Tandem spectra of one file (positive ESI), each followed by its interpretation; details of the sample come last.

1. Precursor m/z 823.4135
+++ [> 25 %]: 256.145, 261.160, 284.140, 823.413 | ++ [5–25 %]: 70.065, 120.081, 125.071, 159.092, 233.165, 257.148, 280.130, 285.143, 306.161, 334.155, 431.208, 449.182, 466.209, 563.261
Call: Tentatively CCC(C)C(NC(=O)C(N)Cc1c[nH]c2ccccc12)C(=O)NC(Cc1ccccc1)C(=O)NC(CC(N)=O)C(=O)N1CCCC1C(=O)NC(Cc1ccccc1)C(=O)O or a related isomer (C44H54N8O8, [M+H]+). Class: Polypeptides. Confidence 0.52. tR 520 s.
Annotated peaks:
70.065: C4H8N+
120.081: C8H10N+
125.071: C6H9N2O+
159.092: C10H11N2+
233.165: C14H21N2O+
256.145: C15H18N3O+
261.160: C15H21N2O2+
284.140: C16H18N3O2+
306.161: C19H20N3O+
823.413: C44H55N8O8+ precursor

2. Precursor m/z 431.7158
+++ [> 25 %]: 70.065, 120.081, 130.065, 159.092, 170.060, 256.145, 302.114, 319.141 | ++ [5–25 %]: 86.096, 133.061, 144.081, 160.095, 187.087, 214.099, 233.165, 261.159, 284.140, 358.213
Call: By mass alone: 86.096 C5H12N+, 70.065 C4H8N+. Possible markers: 86.096 (leucine or isoleucine immonium), 70.065 (proline immonium). No formula scored well. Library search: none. tR 521 s.

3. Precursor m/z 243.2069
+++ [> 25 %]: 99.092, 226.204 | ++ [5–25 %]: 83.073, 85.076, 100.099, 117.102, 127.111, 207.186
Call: Best ion formula, uncertain: C13H27N2O2+. Confidence 0.75. tR 539 s.
Annotated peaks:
85.076: C4H9N2+
99.092: C5H11N2+
117.102: C5H13N2O+
127.111: C8H15O+
207.186: C13H23N2+ (loss of 2 H2O)

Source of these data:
Organism or sample type: Burkholderia cenocepacia
Mass spectrometer: impact II
Study design: Three clinical Burkholderia cenocepacia strains were grown in synthetic cystic fibrosis sputum medium (SCFM2) and LB, with or without trimethoprim, and harvested at 24 and 48 h. The study compares secondary metabolite production across medium, antibiotic and strain.
Dose: 30 uM
Strain: K56-2
Medium: SCFM2
Extract: ethyl acetate liquid-liquid
Time: 48 h
Title: Burkholderia trimethoprim SCFM2vsLB
MassIVE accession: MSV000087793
